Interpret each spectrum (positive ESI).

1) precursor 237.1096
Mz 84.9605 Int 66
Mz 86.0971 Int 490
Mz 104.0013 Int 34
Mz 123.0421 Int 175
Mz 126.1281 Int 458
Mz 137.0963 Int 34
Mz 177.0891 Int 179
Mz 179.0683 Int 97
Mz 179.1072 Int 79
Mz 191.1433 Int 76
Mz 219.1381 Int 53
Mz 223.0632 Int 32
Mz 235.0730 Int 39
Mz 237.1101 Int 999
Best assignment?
Precursor loses C2H4O2 to 177.0891. By mass alone: 137.0963 C9H13O+.

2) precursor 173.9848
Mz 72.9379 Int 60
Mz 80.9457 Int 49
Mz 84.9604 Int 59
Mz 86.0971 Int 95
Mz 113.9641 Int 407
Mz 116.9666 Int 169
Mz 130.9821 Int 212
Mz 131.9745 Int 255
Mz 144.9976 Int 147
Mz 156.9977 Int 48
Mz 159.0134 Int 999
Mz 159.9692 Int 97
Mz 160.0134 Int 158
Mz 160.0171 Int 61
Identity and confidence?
Likely inorganic or metal-containing ion. Confidence 0.80.

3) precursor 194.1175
Mz 58.0660 Int 154 <C3H8N+>
Mz 64.9782 Int 13
Mz 84.9604 Int 318
Mz 102.9708 Int 71
Mz 107.0497 Int 23 <C7H7O+>
Mz 120.9812 Int 18
Mz 135.0443 Int 493 <C8H7O2+>
Mz 149.0599 Int 11
Mz 184.9787 Int 10
Mz 194.1179 Int 999 <precursor>
Identity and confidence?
Tentatively (4-carboxyphenyl)methyl-trimethylazanium, C[N+](C)(C)Cc1ccc(C(=O)O)cc1 (C11H16NO2, [M]+). Confidence 0.53.
Structure candidates for C11H16NO2 [M]+, most likely first: (4-carboxyphenyl)methyl-trimethylazanium, C[N+](C)(C)Cc1ccc(C(=O)O)cc1 53%; (3-carboxyphenyl)methyl-trimethylazanium, C[N+](C)(C)Cc1cccc(C(=O)O)c1 5%; not listed 42%

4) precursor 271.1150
Mz 84.9604 Int 303
Mz 123.0421 Int 441 <C5H8NaO2+>
Mz 137.0574 Int 240 <C6H10NaO2+>
Mz 186.2218 Int 171
Mz 197.0182 Int 168
Mz 197.0787 Int 552 <C8H14NaO4+>
Mz 260.9329 Int 187
Mz 271.1156 Int 999 <precursor>
Best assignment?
Best ion formula, uncertain: C11H20NaO6+. The call may need more than this one scan. Confidence 0.57.

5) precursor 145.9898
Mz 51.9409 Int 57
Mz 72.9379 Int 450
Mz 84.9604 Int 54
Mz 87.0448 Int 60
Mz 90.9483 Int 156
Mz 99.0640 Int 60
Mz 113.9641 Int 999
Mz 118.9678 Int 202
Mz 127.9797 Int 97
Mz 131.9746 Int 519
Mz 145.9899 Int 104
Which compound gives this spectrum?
Likely inorganic or metal-containing ion. Confidence 0.80.

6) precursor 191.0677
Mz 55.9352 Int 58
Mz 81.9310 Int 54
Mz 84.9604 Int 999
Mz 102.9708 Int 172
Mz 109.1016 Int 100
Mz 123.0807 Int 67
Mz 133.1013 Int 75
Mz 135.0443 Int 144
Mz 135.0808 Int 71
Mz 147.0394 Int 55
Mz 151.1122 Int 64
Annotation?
The ion is C9H12NaO3+. Another ion of the same compound would help confirm this. Some main peaks are unassigned, so the spectrum may be mixed.

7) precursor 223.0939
Mz 60.0617 Int 31
Mz 84.9604 Int 87
Mz 95.0862 Int 52 <C7H11+>
Mz 123.0807 Int 67 <C8H11O+>
Mz 149.1912 Int 42
Mz 163.0733 Int 84 <C8H12NaO2+>
Mz 165.0893 Int 69 <C8H14NaO2+>
Mz 185.9532 Int 44
Mz 196.8403 Int 42
Mz 205.0841 Int 95 <C10H14NaO3+>
Mz 223.0943 Int 999 <precursor>
Identity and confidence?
Best ion formula, uncertain: C10H16NaO4+. Confidence 0.84.
Structure candidates for C10H16O4 [M+Na]+, most likely first: [(3S)-2,2-dimethyl-7-oxooxepan-3-yl] acetate, CC(=O)OC1CCCC(=O)OC1(C)C 12%; 2-[(2R)-7-oxooxepan-2-yl]ethyl acetate, CC(=O)OCCC1CCCCC(=O)O1 3%; 3-(2-methyl-5-oxooxolan-2-yl)propyl acetate, CC(=O)OCCCC1(C)CCC(=O)O1 3%; not listed 82%

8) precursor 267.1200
Mz 65.0884 Int 39
Mz 84.9603 Int 58
Mz 123.0424 Int 55 <C5H8NaO2+>
Mz 123.1176 Int 44 <C9H15+>
Mz 160.8402 Int 47
Mz 171.8858 Int 43
Mz 179.1050 Int 101 <C9H16NaO2+>
Mz 191.0674 Int 57
Mz 209.0790 Int 299 <C9H14NaO4+>
Mz 235.1475 Int 46
Mz 247.7226 Int 45
Mz 249.1100 Int 58 <C12H18NaO4+>
Mz 255.2258 Int 50
Mz 267.1205 Int 999 <precursor>
What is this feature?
The ion is C12H20NaO5+. This scan alone may not settle the call. Confidence 0.92.

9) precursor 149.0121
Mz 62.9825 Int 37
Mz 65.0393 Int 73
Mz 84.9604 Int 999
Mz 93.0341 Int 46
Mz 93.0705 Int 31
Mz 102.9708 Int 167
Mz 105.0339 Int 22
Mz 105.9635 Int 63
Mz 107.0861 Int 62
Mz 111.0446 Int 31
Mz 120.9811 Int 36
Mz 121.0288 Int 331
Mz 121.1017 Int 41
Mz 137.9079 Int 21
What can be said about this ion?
Precursor loses C2H6O to 102.9708.

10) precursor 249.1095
Mz 68.9254 Int 41
Mz 75.9955 Int 41
Mz 84.9604 Int 130
Mz 161.0943 Int 65 <C9H14NaO+>
Mz 191.0684 Int 88 <C9H12NaO3+>
Mz 203.1045 Int 164 <C11H16NaO2+>
Mz 216.7675 Int 51
Mz 249.1101 Int 999 <precursor>
What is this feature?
C12H18NaO4+; most likely C12H18O4 as [M+Na]+. No structure assigned. Confidence 0.71.

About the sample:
Mass spectrometer: Q Exactive
Preparation in this study: Commercial chemical standards in 96-well plate, positive-mode ESI, Q Exactive Orbitrap LC-MS/MS.
Method: positive ESI, Q Exactive Orbitrap
Material: AMINOADIPATE
Run type: standard
Title: MSMS-Chooser - GNPS00005
